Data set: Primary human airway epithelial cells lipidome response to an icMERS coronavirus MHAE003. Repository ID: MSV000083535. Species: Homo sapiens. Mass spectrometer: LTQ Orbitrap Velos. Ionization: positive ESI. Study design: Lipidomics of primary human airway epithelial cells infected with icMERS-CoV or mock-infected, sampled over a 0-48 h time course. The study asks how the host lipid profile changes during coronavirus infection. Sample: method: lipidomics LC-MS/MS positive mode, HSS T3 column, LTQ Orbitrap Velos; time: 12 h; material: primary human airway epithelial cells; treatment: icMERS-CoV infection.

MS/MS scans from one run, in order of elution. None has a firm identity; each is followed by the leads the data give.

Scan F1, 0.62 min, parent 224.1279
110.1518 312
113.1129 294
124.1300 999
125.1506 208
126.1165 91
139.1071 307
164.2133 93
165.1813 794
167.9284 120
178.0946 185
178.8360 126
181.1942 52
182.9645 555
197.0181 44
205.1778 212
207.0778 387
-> Composition C12H18NO3+; not identified further. A better scan would help confirm this. Some main peaks are unassigned, so the spectrum may be mixed.

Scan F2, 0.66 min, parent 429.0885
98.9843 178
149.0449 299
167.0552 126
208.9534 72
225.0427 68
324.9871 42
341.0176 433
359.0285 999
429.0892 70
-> Likely siloxane background ion.

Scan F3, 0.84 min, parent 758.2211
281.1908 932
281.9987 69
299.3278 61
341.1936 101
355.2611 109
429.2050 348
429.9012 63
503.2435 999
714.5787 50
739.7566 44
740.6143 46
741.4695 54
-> Likely siloxane background ion. A better scan would help confirm this.

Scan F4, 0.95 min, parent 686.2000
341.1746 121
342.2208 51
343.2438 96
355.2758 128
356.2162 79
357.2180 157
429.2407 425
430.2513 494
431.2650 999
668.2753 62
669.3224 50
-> Likely siloxane background ion. A better scan would help confirm this.

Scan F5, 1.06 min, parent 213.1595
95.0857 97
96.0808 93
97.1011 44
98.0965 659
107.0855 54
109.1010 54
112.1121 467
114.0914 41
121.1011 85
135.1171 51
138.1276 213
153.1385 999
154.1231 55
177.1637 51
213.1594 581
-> Ion C11H21N2O2+, likely [M+H]+ of C11H20N2O2; structure open.

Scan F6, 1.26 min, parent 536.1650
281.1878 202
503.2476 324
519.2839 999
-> Likely siloxane background ion. A better scan would help confirm this.

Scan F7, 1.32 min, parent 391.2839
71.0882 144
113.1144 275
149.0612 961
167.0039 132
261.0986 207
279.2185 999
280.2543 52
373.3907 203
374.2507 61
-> Tentative composition C24H39O4+. A better scan would help confirm this. Some main peaks are unassigned, so the spectrum may be mixed.

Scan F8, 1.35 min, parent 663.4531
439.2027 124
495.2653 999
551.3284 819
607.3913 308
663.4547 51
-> Likely Tris(2,4-di-tert-butylphenyl)phosphate, CC(C)(C)c1ccc(OP(=O)(Oc2ccc(C(C)(C)C)cc2C(C)(C)C)Oc2ccc(C(C)(C)C)cc2C(C)(C)C)c(C(C)(C)C)c1 (C42H63O4P, [M+H]+). Likely class: Organic phosphoric acids and derivatives.
Candidates for C42H63O4P [M+H]+, with the chance of each: Tris(2,4-di-tert-butylphenyl)phosphate, CC(C)(C)c1ccc(OP(=O)(Oc2ccc(C(C)(C)C)cc2C(C)(C)C)Oc2ccc(C(C)(C)C)cc2C(C)(C)C)c(C(C)(C)C)c1 0.80 | tris(3,5-ditert-butylphenyl) phosphate, CC(C)(C)c1cc(OP(=O)(Oc2cc(C(C)(C)C)cc(C(C)(C)C)c2)Oc2cc(C(C)(C)C)cc(C(C)(C)C)c2)cc(C(C)(C)C)c1 0.04 | not listed 0.16

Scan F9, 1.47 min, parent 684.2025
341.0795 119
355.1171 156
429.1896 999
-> Likely siloxane background ion. A better scan would help confirm this.

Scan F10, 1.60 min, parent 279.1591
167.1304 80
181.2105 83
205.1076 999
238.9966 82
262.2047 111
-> Composition C16H23O4+; not identified further. A better scan would help confirm this. Some main peaks are unassigned, so the spectrum may be mixed.

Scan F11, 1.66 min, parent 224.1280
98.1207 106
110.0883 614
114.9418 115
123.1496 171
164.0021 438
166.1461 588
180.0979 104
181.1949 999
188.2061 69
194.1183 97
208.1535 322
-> Composition C12H18NO3+; not identified further. A better scan would help confirm this. Some main peaks are unassigned, so the spectrum may be mixed.

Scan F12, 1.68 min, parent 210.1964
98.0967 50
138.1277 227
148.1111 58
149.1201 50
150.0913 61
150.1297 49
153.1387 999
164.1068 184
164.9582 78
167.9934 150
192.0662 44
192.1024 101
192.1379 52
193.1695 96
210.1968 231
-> Ion C12H24N3+, likely [M+H]+ of C12H23N3; structure open. A better scan would help confirm this.

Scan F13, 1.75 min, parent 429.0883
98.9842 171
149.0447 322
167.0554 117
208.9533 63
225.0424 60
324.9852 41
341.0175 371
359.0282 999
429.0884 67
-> Likely siloxane background ion.

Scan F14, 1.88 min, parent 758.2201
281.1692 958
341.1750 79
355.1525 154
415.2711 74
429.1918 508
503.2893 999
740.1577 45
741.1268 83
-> Likely siloxane background ion. A better scan would help confirm this.

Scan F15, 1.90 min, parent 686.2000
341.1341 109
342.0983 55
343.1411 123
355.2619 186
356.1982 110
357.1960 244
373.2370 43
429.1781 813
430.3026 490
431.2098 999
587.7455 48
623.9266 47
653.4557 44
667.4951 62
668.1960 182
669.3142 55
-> Likely siloxane background ion. A better scan would help confirm this.

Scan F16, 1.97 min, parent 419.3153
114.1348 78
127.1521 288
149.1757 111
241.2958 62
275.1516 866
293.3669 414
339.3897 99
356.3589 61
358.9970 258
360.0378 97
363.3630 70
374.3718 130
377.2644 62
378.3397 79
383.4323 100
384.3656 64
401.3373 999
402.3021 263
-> Tentative composition C26H43O4+. A better scan would help confirm this. Some main peaks are unassigned, so the spectrum may be mixed.

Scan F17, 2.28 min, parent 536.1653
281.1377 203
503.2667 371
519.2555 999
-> Likely siloxane background ion. A better scan would help confirm this.

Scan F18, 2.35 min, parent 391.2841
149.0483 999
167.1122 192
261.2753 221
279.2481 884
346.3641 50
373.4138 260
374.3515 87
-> Tentative composition C24H39O4+. A better scan would help confirm this. Some main peaks are unassigned, so the spectrum may be mixed.

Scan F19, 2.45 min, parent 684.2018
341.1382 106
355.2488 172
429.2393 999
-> Likely siloxane background ion. A better scan would help confirm this.

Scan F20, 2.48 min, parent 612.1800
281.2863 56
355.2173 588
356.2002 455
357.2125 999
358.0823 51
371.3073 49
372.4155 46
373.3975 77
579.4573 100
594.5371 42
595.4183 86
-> Tentative formulas, best first: C20H40NO16P2+ 0.15.

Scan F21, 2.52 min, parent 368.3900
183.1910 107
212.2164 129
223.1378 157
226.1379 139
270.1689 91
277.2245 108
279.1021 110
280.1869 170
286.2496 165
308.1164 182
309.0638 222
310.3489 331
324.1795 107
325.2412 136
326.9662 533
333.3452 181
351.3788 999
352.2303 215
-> Tentative composition C24H50NO+. A better scan would help confirm this. Some main peaks are unassigned, so the spectrum may be mixed.

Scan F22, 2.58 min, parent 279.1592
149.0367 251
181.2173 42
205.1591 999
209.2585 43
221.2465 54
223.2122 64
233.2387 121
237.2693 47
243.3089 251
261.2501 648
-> Composition C16H23O4+; not identified further. A better scan would help confirm this. Some main peaks are unassigned, so the spectrum may be mixed.

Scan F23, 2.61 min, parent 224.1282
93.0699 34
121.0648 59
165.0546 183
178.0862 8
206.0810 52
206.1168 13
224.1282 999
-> Ion C12H18NO3+, likely [M]+ of C12H18NO3; structure open. Likely class: Benzene and substituted derivatives.

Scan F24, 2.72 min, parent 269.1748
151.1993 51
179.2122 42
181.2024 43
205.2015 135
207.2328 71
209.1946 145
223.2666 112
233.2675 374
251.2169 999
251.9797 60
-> Composition C15H25O4+; not identified further. A better scan would help confirm this. Some main peaks are unassigned, so the spectrum may be mixed.

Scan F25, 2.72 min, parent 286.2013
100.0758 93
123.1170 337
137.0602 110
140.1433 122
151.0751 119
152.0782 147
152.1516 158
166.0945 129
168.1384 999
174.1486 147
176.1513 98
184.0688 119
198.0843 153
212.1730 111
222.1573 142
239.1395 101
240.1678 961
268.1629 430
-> Tentative composition C15H28NO4+. A better scan would help confirm this.
